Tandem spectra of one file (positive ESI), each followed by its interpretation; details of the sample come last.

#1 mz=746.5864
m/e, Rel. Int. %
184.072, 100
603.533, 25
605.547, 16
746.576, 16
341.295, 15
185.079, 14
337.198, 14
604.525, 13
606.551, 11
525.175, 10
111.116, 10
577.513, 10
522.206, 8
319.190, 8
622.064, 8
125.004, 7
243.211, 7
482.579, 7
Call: Fragments with one fitting formula: 111.116 C8H15+. Observed at 603 s.

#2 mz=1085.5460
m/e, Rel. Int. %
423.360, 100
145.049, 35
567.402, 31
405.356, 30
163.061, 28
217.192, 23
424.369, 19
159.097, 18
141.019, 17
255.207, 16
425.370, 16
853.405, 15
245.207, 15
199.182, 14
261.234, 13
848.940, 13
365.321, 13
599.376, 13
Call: Peaks explained: 423.360 C30H47O+, 405.356 C23H49O5+, 145.049 C6H9O4+. Ion formula C54H85O22+; adduct and structure open. Some main peaks are unassigned, so the spectrum may be mixed. Observed at 435 s.

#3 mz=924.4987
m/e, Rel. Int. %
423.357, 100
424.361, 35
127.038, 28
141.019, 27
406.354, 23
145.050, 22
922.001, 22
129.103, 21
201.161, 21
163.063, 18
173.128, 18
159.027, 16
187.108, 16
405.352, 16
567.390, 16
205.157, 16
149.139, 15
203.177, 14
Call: Fragments with one fitting formula: 149.139 C5H17N4O+, 129.103 C6H13N2O+. Observed at 452 s.

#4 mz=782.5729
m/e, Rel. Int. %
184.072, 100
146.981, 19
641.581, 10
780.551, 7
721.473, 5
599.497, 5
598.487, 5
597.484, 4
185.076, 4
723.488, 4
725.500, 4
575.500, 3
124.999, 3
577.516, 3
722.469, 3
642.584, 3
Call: Peaks explained: 641.581 C43H77O3+, 599.497 C39H67O4+, 184.072 C5H15NO4P+. Tentative composition C44H81NO8P+. Observed at 687 s.

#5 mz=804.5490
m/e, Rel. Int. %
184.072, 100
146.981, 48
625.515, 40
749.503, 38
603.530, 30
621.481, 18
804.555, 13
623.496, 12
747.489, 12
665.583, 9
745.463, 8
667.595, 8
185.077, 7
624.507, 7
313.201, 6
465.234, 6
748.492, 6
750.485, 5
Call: Peaks explained: 747.489 C41H73NaO8P+, 667.595 C43H80NaO3+, 665.583 C43H78NaO3+, 146.981 C2H5NaO4P+. Tentative composition C44H80NNaO8P+. Observed at 681 s.

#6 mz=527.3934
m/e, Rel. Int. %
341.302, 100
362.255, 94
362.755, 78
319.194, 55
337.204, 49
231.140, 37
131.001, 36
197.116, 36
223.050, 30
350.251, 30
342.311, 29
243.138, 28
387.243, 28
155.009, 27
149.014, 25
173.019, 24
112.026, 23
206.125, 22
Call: No confident match or formula. Observed at 628 s.

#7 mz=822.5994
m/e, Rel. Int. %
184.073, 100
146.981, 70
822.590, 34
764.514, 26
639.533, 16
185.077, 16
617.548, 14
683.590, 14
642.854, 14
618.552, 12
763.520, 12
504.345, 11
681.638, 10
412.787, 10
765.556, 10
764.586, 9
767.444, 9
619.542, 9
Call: Peaks explained: 764.514 C43H75NO8P+, 763.520 C44H76O8P+, 618.552 C36H77NO4P+, 617.548 C40H73O4+, 504.345 C26H51NO6P+, 184.073 C5H15NO4P+. Tentative composition C47H85NO8P+. Observed at 683 s.

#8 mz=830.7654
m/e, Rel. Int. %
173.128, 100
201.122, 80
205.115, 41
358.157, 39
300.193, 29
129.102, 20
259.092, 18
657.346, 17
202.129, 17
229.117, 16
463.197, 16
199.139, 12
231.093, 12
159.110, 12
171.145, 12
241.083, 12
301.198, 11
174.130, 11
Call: Fragments with one fitting formula: 129.102 C6H13N2O+. Observed at 330 s.

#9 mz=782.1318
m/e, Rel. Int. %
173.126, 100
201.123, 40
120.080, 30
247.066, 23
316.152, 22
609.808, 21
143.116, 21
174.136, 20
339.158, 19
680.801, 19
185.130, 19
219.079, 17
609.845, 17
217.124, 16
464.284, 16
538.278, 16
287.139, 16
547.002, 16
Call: Fragments with one fitting formula: 120.080 C8H10N+. Possible markers: 120.080 (phenylalanine immonium). Observed at 364 s.

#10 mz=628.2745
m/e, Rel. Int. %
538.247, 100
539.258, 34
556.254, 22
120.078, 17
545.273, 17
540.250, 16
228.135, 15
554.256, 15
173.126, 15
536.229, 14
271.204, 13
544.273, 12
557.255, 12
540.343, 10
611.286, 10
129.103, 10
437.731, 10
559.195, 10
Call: Fragments with one fitting formula: 129.103 C6H13N2O+. Observed at 399 s.

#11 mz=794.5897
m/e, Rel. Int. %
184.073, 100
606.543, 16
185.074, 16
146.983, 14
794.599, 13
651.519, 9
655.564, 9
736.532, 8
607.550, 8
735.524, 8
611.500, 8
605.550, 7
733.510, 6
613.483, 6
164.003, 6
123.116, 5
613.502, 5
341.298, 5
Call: A weak lead: PC 34:0;O2, C42H84NO10P, [M+H]+. Observed at 713 s.

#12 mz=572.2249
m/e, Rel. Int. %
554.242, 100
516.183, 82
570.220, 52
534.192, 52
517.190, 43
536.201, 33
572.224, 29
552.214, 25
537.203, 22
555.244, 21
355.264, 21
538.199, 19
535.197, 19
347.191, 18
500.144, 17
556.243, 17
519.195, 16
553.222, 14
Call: Neutral losses: 2 H2O to 536.201. Observed at 347 s.

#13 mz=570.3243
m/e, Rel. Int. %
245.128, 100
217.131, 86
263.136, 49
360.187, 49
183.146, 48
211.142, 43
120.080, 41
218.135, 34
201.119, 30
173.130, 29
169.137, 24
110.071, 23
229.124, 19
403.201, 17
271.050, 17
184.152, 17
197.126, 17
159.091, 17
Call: Fragments with one fitting formula: 159.091 C10H11N2+, 120.080 C8H10N+. Possible markers: 159.091 (tryptophan immonium), 120.080 (phenylalanine immonium). Observed at 279 s.

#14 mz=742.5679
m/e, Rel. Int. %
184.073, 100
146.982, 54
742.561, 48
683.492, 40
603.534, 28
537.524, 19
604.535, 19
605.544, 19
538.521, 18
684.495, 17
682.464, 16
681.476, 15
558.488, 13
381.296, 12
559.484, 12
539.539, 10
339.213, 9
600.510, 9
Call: Neutral losses: C3H9N to 683.492. Assigned ions: 605.544 C39H73O4+, 603.534 C39H71O4+, 558.488 C36H64NO3+, 184.073 C5H15NO4P+. A weak lead: PC O-34:3, C42H80NO7P, [M+H]+. Observed at 694 s.

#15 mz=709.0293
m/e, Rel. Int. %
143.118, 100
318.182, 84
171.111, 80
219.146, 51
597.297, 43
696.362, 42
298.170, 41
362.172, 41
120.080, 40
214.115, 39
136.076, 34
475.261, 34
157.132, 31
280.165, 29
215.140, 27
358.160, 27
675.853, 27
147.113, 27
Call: Fragments with one fitting formula: 143.118 C7H15N2O+, 136.076 C8H10NO+, 120.080 C8H10N+. Possible markers: 136.076 (tyrosine immonium), 120.080 (phenylalanine immonium). Observed at 325 s.

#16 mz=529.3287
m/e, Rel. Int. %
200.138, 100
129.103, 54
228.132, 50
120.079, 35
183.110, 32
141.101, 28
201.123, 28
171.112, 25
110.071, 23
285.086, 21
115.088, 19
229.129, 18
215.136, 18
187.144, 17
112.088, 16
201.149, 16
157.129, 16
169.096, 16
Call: Fragments with one fitting formula: 129.103 C6H13N2O+. Observed at 271 s.

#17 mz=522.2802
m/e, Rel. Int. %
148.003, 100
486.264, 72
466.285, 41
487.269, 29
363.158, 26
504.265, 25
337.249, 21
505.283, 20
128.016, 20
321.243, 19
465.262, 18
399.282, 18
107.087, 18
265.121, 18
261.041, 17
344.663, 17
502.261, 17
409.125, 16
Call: Tentative composition C26H45NNaO6S+. A better scan would help confirm this. Observed at 356 s.

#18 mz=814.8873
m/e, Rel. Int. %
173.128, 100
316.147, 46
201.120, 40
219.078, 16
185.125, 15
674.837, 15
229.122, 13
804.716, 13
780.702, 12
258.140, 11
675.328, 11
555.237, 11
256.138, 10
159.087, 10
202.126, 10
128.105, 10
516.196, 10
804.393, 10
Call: Unknown. Observed at 376 s.

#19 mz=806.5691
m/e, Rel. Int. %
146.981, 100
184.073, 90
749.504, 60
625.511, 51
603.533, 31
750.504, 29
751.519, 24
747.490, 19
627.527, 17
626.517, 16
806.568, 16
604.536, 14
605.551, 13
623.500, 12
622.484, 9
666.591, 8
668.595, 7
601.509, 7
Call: Neutral losses: C4H8 to 750.504. Tentative composition C46H81NO8P+. Observed at 723 s.

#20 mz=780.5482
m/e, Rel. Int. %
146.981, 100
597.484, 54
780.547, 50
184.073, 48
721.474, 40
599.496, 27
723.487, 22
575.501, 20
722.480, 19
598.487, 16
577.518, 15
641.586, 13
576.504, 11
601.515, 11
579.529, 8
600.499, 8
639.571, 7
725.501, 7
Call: Neutral losses: C3H9N to 721.474. A weak lead: PC 34:2, C42H80NO8P, [M+Na]+. Observed at 692 s.

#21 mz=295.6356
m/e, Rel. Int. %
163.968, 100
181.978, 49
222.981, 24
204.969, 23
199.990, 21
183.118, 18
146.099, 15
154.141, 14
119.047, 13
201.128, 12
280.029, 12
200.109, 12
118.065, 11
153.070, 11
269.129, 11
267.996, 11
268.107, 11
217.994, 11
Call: No confident match or formula. Observed at 311 s.

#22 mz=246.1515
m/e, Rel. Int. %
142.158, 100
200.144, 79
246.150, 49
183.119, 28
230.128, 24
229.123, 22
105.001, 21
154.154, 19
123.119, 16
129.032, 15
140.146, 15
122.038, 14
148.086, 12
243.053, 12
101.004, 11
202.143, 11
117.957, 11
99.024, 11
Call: Fragment formulas: 183.119 C11H19S+, 142.158 C9H20N+. Tentative composition C12H24NO2S+. Observed at 360 s.

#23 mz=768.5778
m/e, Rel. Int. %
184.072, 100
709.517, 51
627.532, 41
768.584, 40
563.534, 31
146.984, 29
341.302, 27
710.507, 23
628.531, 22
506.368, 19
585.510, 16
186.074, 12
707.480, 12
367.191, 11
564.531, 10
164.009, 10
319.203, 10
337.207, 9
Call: Unknown. Observed at 664 s.

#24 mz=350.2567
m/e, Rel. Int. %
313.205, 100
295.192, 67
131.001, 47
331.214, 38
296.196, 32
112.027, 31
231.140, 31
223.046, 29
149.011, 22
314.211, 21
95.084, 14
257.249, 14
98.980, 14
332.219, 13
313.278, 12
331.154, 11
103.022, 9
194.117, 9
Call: No annotation. Observed at 629 s.

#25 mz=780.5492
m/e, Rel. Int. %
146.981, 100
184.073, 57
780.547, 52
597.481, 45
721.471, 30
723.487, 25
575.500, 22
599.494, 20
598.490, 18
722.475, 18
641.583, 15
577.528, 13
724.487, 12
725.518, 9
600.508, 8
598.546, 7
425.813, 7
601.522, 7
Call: Neutral losses: C3H9N to 721.471. Tentative composition C44H79NO8P+. Observed at 658 s.

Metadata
Organism or sample type: Mus musculus
Instrument: maXis
Preparation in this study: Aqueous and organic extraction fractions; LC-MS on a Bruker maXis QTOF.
This injection: extract: aqueous
Project: Mouse dataset
Tags: Mouse
